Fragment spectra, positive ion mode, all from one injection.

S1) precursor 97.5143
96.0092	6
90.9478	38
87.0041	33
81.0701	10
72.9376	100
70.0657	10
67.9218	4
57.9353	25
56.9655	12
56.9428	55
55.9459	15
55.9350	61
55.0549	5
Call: Not annotated. The spectrum may be mixed. Elutes at 1087 s. CE 30.

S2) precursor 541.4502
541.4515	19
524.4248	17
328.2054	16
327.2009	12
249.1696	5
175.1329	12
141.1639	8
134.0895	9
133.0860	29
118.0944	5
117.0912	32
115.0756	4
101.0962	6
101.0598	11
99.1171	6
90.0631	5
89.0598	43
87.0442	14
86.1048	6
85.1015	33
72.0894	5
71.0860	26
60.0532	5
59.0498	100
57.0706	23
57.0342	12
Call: Ion C28H62NO8+, likely [M+NH4]+ of C28H58O8; structure open. Likely class: Organooxygen compounds. What was isolated is the M+1 isotope of that ion. Elutes at 908 s. CE 30.

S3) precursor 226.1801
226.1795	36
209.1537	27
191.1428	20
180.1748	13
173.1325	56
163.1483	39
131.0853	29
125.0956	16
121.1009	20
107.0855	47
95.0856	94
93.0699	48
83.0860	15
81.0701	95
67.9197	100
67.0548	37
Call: The ion is C13H24NO2+. Elutes at 903 s. CE 30.
Fragment ions: 67.0548 C5H7+ (loss of C8H17NO2) | 81.0701 C6H9+ (loss of C7H15NO2) | 83.0860 C6H11+ (loss of C7H13NO2) | 93.0699 C7H9+ (loss of C6H15NO2) | 95.0856 C7H11+ (loss of C6H13NO2) | 107.0855 C8H11+ (loss of C5H13NO2) | 121.1009 C9H13+ (loss of C4H11NO2) | 125.0956 C8H13O+ (loss of C5H11NO) | 131.0853 C10H11+ (loss of C3H13NO2) | 163.1483 C12H19+ (loss of CH5NO2) | 173.1325 C13H17+ (loss of 2 H2O + NH3) | 180.1748 C12H22N+ (loss of CH2O2) | 191.1428 C13H19O+ (loss of H2O + NH3) | 209.1537 C13H21O2+ (loss of NH3) | 226.1795 precursor

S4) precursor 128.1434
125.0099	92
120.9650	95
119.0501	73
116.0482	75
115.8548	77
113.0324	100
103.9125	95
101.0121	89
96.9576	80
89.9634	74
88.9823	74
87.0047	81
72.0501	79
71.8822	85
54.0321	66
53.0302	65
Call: The ion is C8H18N+. Much of the strong signal is not assigned to this ion. Elutes at 1085 s. CE 30.

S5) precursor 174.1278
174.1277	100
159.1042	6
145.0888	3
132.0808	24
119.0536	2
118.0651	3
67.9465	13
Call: Tentatively 2,2,4-Trimethyl-1,2-dihydroquinoline, CC1=CC(C)(C)Nc2ccccc21 (C12H15N, [M+H]+). Elutes at 904 s. CE 30.
Candidates for C12H15N [M+H]+, with the chance of each: 2,2,4-Trimethyl-1,2-dihydroquinoline, CC1=CC(C)(C)Nc2ccccc21 55% | other 45%
Fragment ions: 118.0651 C8H8N+ (loss of C4H8) | 132.0808 C9H10N+ (loss of C3H6) | 145.0888 C10H11N+• | 159.1042 C11H13N+• | 174.1277 precursor

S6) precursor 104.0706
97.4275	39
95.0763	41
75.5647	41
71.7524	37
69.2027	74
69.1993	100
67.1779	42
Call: Best ion formula, uncertain: C4H10NO2+. This ion alone may not settle the call. Much of the strong signal is not assigned to this ion. The spectrum may be mixed. Elutes at 1084 s. CE 30.

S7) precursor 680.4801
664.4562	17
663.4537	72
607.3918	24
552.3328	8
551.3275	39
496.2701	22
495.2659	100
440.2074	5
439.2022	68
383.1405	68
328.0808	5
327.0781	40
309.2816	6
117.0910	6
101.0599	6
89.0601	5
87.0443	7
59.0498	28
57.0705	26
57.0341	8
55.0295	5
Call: [M+NH4]+ of C42H63O4P, probably Tris(2,4-di-tert-butylphenyl)phosphate, CC(C)(C)c1ccc(OP(=O)(Oc2ccc(C(C)(C)C)cc2C(C)(C)C)Oc2ccc(C(C)(C)C)cc2C(C)(C)C)c(C(C)(C)C)c1. Likely class: Organic phosphoric acids and derivatives. Elutes at 938 s. CE 30.
Candidates for C42H63O4P [M+NH4]+, with the chance of each: Tris(2,4-di-tert-butylphenyl)phosphate, CC(C)(C)c1ccc(OP(=O)(Oc2ccc(C(C)(C)C)cc2C(C)(C)C)Oc2ccc(C(C)(C)C)cc2C(C)(C)C)c(C(C)(C)C)c1 84% | other 16%
Fragment ions: 57.0341 C3H5O+ | 57.0705 C4H9+ (piece *C(C)(C)C) | 59.0498 C3H7O+ | 327.0781 C18H16O4P+ | 383.1405 C22H24O4P+ | 439.2022 C26H32O4P+ | 495.2659 C30H40O4P+ (loss of C12H27N) | 551.3275 C34H48O4P+ (loss of C8H19N) | 607.3918 C38H56O4P+ (loss of C4H11N) | 663.4537 C42H64O4P+ (loss of NH3)

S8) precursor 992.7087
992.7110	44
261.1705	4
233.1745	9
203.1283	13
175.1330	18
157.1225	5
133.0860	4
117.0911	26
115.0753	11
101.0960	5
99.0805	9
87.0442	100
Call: Small ions: 157.1225 C9H17O2+, 117.0911 C6H13O2+, 115.0753 C6H11O2+, 101.0960 C6H13O+, 99.0805 C6H11O+, 87.0442 C4H7O2+. Elutes at 900 s. CE 30.

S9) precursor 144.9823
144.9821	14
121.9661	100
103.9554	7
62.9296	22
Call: Likely inorganic or metal-containing ion. Elutes at 1080 s. CE 30.

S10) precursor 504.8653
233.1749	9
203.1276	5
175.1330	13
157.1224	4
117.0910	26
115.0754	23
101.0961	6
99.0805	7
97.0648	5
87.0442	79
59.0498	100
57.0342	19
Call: Small ions: 117.0910 C6H13O2+, 115.0754 C6H11O2+, 101.0961 C6H13O+, 99.0805 C6H11O+, 87.0442 C4H7O2+, 59.0498 C3H7O+, 57.0342 C3H5O+. The spectrum may be mixed. Elutes at 900 s. CE 30.

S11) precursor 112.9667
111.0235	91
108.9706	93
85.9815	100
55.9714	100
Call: Likely inorganic or metal-containing ion. The spectrum may be mixed. Elutes at 1088 s. CE 30.

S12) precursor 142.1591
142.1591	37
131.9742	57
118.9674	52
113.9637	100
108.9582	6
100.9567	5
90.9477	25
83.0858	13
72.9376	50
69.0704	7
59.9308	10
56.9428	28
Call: Best ion formula, uncertain: C9H20N+. Much of the strong signal is not assigned to this ion. Elutes at 1085 s. CE 30.

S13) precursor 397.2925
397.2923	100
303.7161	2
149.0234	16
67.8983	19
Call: The ion is C21H42NaO5+. This ion alone may not settle the call. Elutes at 890 s. CE 30.

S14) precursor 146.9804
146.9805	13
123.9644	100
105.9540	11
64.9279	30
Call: Reads as magnesium adduct ion (MgC2H4N2O2Cl+). Elutes at 919 s. CE 30.

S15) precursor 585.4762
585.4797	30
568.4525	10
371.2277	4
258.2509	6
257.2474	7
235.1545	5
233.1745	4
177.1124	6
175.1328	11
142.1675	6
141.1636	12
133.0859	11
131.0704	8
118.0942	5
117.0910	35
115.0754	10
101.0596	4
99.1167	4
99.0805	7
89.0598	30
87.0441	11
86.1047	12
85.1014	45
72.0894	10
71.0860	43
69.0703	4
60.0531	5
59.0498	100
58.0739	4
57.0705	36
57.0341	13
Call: Ion C30H66NO9+, likely [M+NH4]+ of C30H62O9; structure open. Likely class: Organooxygen compounds. What was isolated is the M+1 isotope of that ion. Elutes at 906 s. CE 30.

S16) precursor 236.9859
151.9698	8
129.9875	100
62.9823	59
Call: Likely inorganic or metal-containing ion. Elutes at 1083 s. CE 30.

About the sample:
Instrument: Thermo Scientific Q Exactive Plus
MassIVE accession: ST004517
